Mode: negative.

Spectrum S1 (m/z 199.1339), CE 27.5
strong (>30%): 199.1338 [C11H19O3- precursor]
medium (5-30%): 155.1078 [C9H15O2-] 181.1233 [C11H17O2-]
weak (<5%): 59.0136 [C2H3O2-] 83.0137 [C4H3O2-] 92.9981 99.0087 [C4H3O3-] 111.0089 113.0244 [C5H5O3-] 127.0399 [C6H7O3-] 162.8389 164.8363 169.1235 [C10H17O2-] 197.1184
Interpretation: A weak lead: FA 11:1;O, C11H20O3, [M-H]-.

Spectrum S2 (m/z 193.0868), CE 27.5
strong (>30%): 163.0400 [C9H7O3-] 178.0634 [C10H10O3-•]
medium (5-30%): 135.0452 [C8H7O2-] 193.0868 [C11H13O3- precursor]
weak (<5%): 164.0432 179.0668
Interpretation: Tentatively Methoxyeugenol, C=CCc1cc(OC)c(O)c(OC)c1 (C11H14O3, [M-H]-). Class: Phenols.
Chance of each structure for C11H14O3 [M-H]-: Methoxyeugenol, C=CCc1cc(OC)c(O)c(OC)c1, p=0.64 | COc1c(C(C)C)ccc(O)cc1=O, p=0.04 | something else, p=0.32

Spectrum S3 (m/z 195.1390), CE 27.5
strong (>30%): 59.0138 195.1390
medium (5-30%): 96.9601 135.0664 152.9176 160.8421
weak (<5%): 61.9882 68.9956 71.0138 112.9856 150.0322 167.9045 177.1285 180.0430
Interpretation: The ion is C12H19O2-.

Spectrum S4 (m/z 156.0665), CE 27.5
strong (>30%): 114.0560 [C5H8NO2-]
medium (5-30%): 156.0665 [C7H10NO3- precursor]
weak (<5%): 115.0594
Interpretation: [M-H]- of C7H11NO3, probably N-acetylproline, CC(=O)N1CCCC1C(=O)O. Class: Carboxylic acids and derivatives.
Chance of each structure for C7H11NO3 [M-H]-: N-acetylproline, CC(=O)N1CCCC1C(=O)O, p=0.87 | something else, p=0.13

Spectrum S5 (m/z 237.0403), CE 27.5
strong (>30%): 121.0295 [C7H5O2-]
medium (5-30%): 71.0138 [C3H3O2-] 115.0037 [C4H3O4-]
weak (<5%): 122.0328
Interpretation: Tentatively 2-(benzoyloxy)butanedioic acid, O=C(O)CC(OC(=O)c1ccccc1)C(=O)O (C11H10O6, [M-H]-). Class: Benzene and substituted derivatives.
Chance of each structure for C11H10O6 [M-H]-: 2-(benzoyloxy)butanedioic acid, O=C(O)CC(OC(=O)c1ccccc1)C(=O)O, p=0.70 | something else, p=0.30

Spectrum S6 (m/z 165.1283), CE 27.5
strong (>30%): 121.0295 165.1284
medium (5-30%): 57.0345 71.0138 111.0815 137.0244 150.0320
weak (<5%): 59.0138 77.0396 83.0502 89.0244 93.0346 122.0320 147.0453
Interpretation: Likely formula C11H18O ([M-H]-, ion C11H17O-).

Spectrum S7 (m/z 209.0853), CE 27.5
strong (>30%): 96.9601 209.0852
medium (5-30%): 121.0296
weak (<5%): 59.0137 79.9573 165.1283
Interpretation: Formula candidates: C8H17O4S- (69% of fragment height). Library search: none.

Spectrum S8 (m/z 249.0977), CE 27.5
strong (>30%): 59.0138 [C2H3O2-] 135.0452 [C8H7O2-]
medium (5-30%): 71.0138 [C3H3O2-] 85.0294 [C4H5O2-] 101.0243 [C4H5O3-] 176.0672 204.0427 205.1059 207.0871 [C8H15O6-]
weak (<5%): 73.0293 [C3H5O2-] 113.0241 [C5H5O3-] 161.0451 175.0630 219.0657
Interpretation: Likely formula C10H18O7 ([M-H]-, ion C10H17O7-).

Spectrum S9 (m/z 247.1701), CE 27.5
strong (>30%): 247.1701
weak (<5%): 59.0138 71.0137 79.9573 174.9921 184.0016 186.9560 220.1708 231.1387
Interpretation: Ion formula probably C16H23O2-.

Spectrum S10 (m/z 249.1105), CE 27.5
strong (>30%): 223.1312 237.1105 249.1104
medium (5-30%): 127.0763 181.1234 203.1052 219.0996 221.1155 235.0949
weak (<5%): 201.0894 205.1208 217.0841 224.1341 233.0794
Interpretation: Precursor loses CH2O2 to 203.1052. By mass alone: 127.0763 C7H11O2-. No formula scored well. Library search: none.

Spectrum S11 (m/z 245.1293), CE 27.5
strong (>30%): 142.0662 [C10H8N-]
medium (5-30%): 186.0560 [C11H8NO2- (piece *C(Cc1c[nH]c2ccccc12)C(=O)O)]
weak (<5%): 59.0137 87.0086 116.0505 127.0766 143.0697
Interpretation: [M-H]- of C14H18N2O2, probably Hypaphorine, C[N+](C)(C)C(Cc1c[nH]c2ccccc12)C(=O)O.
Chance of each structure for C14H19N2O2 [M-H]-: Hypaphorine, C[N+](C)(C)C(Cc1c[nH]c2ccccc12)C(=O)O, p=0.73 | [1-carboxy-2-(1H-indol-2-yl)ethyl]-trimethylazanium, C[N+](C)(C)C(Cc1cc2ccccc2[nH]1)C(=O)O, p=0.22 | something else, p=0.05

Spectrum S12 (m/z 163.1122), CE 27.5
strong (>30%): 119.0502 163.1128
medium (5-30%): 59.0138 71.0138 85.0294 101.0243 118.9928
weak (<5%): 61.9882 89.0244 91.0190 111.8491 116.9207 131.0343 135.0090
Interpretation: No formula scored well. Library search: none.

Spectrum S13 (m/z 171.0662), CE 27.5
strong (>30%): 127.0765 [C7H11O2-]
medium (5-30%): 109.0659 [C7H9O-]
weak (<5%): 59.0138 [C2H3O2-] 128.0801 171.0665 [C8H11O4- precursor]
Interpretation: Likely formula C8H12O4 ([M-H]-, ion C8H11O4-).
Chance of each structure for C8H12O4 [M-H]-: 1,2-Cyclohexanedicarboxylic acid, O=C(O)C1CCCCC1C(=O)O, p=0.11 | something else, p=0.89

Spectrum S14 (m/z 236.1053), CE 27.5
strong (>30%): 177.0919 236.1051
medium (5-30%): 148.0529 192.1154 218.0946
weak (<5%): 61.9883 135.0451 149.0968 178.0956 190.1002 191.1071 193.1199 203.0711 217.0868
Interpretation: Precursor loses H2O to 218.0946, CO2 to 192.1154. Formula candidates: C9H19NO4P- (77% of fragment height). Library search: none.

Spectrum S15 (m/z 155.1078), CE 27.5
strong (>30%): 155.1077 [C9H15O2- precursor]
weak (<5%): 59.0137 [C2H3O2-] 67.0189 [C4H3O-] 83.0138 [C4H3O2-] 83.0501 [C5H7O-] 85.0295 [C4H5O2-] 95.0138 111.0087 111.0451 [C6H7O2-] 111.0816 [C7H11O-] 113.0242 114.0561 127.0030 140.0114
Interpretation: Likely formula C9H16O2 ([M-H]-, ion C9H15O2-).

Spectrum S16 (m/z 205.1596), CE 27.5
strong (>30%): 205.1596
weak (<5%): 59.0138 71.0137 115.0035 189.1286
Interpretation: Likely formula C14H22O ([M-H]-, ion C14H21O-).

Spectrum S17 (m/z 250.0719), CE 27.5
strong (>30%): 88.0404 [C3H6NO2-] 132.0302 [C4H6NO4- (piece *NC(CC(=O)O)C(=O)O)]
medium (5-30%): 71.0138 [C3H3O2-] 115.0037 [C4H3O4- (piece *C(CC(=O)O)C(=O)O)] 250.0720 [C12H12NO5- precursor]
weak (<5%): 59.0136 89.0436 91.0553 114.0196 [C4H4NO3-] 133.0333 135.0452 [C8H7O2-] 206.0817 232.0610
Interpretation: [M-H]- of C12H13NO5, probably Phenylacetylaspartic acid, O=C(O)CC(NC(=O)Cc1ccccc1)C(=O)O. Class: Carboxylic acids and derivatives.
Chance of each structure for C12H13NO5 [M-H]-: Phenylacetylaspartic acid, O=C(O)CC(NC(=O)Cc1ccccc1)C(=O)O, p=0.85 | something else, p=0.15

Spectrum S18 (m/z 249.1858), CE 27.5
strong (>30%): 249.1855 [C16H25O2- precursor]
medium (5-30%): 59.0138 [C2H3O2-] 161.0242 205.1594 [C14H21O-]
weak (<5%): 61.9880 85.0290 [C4H5O2-] 88.0403 96.9600 117.0345 [C8H5O-] 121.0293 [C7H5O2-] 132.0300 204.0422 205.0141 219.0652
Interpretation: A weak lead: FA 16:3, C16H26O2, [M-H]-.

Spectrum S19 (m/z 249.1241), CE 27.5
strong (>30%): 135.0451 [C8H7O2-] 249.1241 [C13H17N2O3- precursor]
medium (5-30%): 207.1135 [C11H15N2O2-]
weak (<5%): 59.0138 107.0503 134.0373 136.0488 148.0530 175.0636 176.0672 178.0508 204.0428 205.1062 219.0652
Interpretation: Likely formula C13H18N2O3 ([M-H]-, ion C13H17N2O3-).
Chance of each structure for C13H18N2O3 [M-H]-: Caffeoyl putrescin, NCCCCNC(=O)C=Cc1ccc(O)c(O)c1, p=0.22 | something else, p=0.78

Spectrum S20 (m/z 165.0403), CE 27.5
strong (>30%): 75.0087 [C2H3O3-] 165.0403 [C5H9O6- precursor]
medium (5-30%): 59.0137 [C2H3O2- acetate or sugar cross-ring ion] 72.9931 [C2HO3-] 87.0087 [C3H3O3-] 105.0193 [C3H5O4-] 129.0194 [C5H5O4-] 147.0297 [C5H7O5-]
weak (<5%): 55.0188 71.0137 [C3H3O2-] 89.0245 99.0090 101.0245 117.0195
Interpretation: [M-H]- of C5H10O6, probably Xylonic acid, O=C(O)C(O)C(O)C(O)CO. Class: Organooxygen compounds.
Chance of each structure for C5H10O6 [M-H]-: Xylonic acid, O=C(O)C(O)C(O)C(O)CO, p=0.79 | something else, p=0.21

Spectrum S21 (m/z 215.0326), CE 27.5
strong (>30%): 59.0137 [C2H3O2-] 87.0087 [C3H3O3-] 115.0036 [C4H3O4-] 161.0092
medium (5-30%): 71.0136 [C3H3O2-] 72.9930 [C2HO3-] 78.9591 [O3P-] 89.0244 [C3H5O3-] 97.0658 99.0088 [C4H3O3-] 109.0656 117.0193 [C4H5O4-] 142.9986 215.0327 [C5H12O7P- precursor]
Interpretation: Ion formula probably C5H12O7P-. The call may need more than this one scan.
Chance of each structure for C5H13O7P [M-H]-: 2-C-Methylerythritol 4-phosphate, CC(O)(CO)C(O)COP(=O)(O)O, p=0.27 | 2,3-dihydroxypropyl 2-hydroxyethyl hydrogen phosphate, O=P(O)(OCCO)OCC(O)CO, p=0.06 | [2-hydroxy-3-(2-hydroxyethoxy)propyl] dihydrogen phosphate, O=P(O)(O)OCC(O)COCCO, p=0.03 | something else, p=0.64

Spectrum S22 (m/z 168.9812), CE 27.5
strong (>30%): 71.0138 [C3H3O2-] 80.9651 [HO3S-] 150.9706 [C3H3O5S-] 168.9812 [C3H5O6S- precursor]
weak (<5%): 87.0087 106.9809 122.9758 125.0095 126.9036 126.9888 138.9210
Interpretation: [M-H]- of C3H6O6S, probably 3-sulfolactic acid, O=C(O)C(O)CS(=O)(=O)O.
Chance of each structure for C3H6O6S [M-H]-: 3-sulfolactic acid, O=C(O)C(O)CS(=O)(=O)O, p=0.77 | something else, p=0.23

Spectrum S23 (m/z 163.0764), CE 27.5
strong (>30%): 148.0530 [C9H8O2-•]
weak (<5%): 119.0502 121.0294 147.0454 149.0562 163.0764 [C10H11O2- precursor]
Interpretation: Likely formula C10H12O2 ([M-H]-, ion C10H11O2-). Class: Phenols.
Chance of each structure for C10H12O2 [M-H]-: Isoeugenol, CC=Cc1ccc(O)c(OC)c1, p=0.24 | Chavibetol, C=CCc1ccc(OC)c(O)c1, p=0.11 | o-Eugenol, C=CCc1cccc(OC)c1O, p=0.04 | something else, p=0.61

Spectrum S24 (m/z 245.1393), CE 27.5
strong (>30%): 227.1288 [C12H19O4-] 245.1392 [C12H21O5- precursor]
medium (5-30%): 165.1284 [C11H17O-] 183.1390 [C11H19O2-] 201.1496 [C11H21O3-] 209.1180 [C12H17O3-]
weak (<5%): 57.0345 [C3H5O-] 83.0502 111.0814 [C7H11O-] 155.1445 [C10H19O-] 163.1134 199.1336 225.1131 228.1315
Interpretation: Tentatively 5-hydroxydodecanedioic acid, O=C(O)CCCCCCC(O)CCCC(=O)O or a related isomer (C12H22O5, [M-H]-).
Chance of each structure for C12H22O5 [M-H]-: 5-hydroxydodecanedioic acid, O=C(O)CCCCCCC(O)CCCC(=O)O, p=0.20 | 6-hydroxydodecanedioic acid, O=C(O)CCCCCC(O)CCCCC(=O)O, p=0.16 | 4-hydroxydodecanedioic acid, O=C(O)CCCCCCCC(O)CCC(=O)O (in silico), p=0.06 | something else, p=0.58

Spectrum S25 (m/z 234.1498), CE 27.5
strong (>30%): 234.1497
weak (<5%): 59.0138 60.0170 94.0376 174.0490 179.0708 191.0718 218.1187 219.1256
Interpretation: Formula candidates: C14H20NO2- (43% of fragment height). If right, neutral C14H21NO2, [M-H]-. Assuming C14H20NO2-: fragments: 218.1187 C13H16NO2-, 59.0138 C2H3O2-. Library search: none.

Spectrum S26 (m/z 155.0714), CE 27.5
strong (>30%): 114.0561
medium (5-30%): 59.0138 [C2H3O2-] 71.0138 [C3H3O2-] 95.0503 [C6H7O-] 96.9600 99.0816 [C6H11O-] 107.0503 [C7H7O-] 113.0608 [C6H9O2-] 125.0608 [C7H9O2-] 127.0767 [C7H11O2-] 155.0715 [C8H11O3- precursor]
weak (<5%): 58.0059 86.0011 97.0660 [C6H9O-]
Interpretation: The ion is C8H11O3-.

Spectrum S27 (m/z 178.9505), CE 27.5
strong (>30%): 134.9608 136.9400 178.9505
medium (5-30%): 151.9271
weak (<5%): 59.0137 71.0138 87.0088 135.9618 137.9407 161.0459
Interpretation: Reads as inorganic or metal-containing ion.

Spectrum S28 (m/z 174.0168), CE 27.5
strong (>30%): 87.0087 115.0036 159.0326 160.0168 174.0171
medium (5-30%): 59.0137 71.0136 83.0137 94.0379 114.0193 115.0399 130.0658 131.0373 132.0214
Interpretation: By mass alone: 115.0036 C4H3O4-, 83.0137 C4H3O2-, 71.0136 C3H3O2-, 59.0137 C2H3O2-. No formula scored well. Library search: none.

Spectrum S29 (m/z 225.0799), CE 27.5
strong (>30%): 96.9600 [HO4S-] 225.0800 [C8H17O5S- precursor]
weak (<5%): 79.9570
Interpretation: Ion formula probably C8H17O5S-. Class: Organic sulfuric acids and derivatives.

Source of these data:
Organism listed for the study: Erythrina variegata
MS platform: Q Exactive
Title: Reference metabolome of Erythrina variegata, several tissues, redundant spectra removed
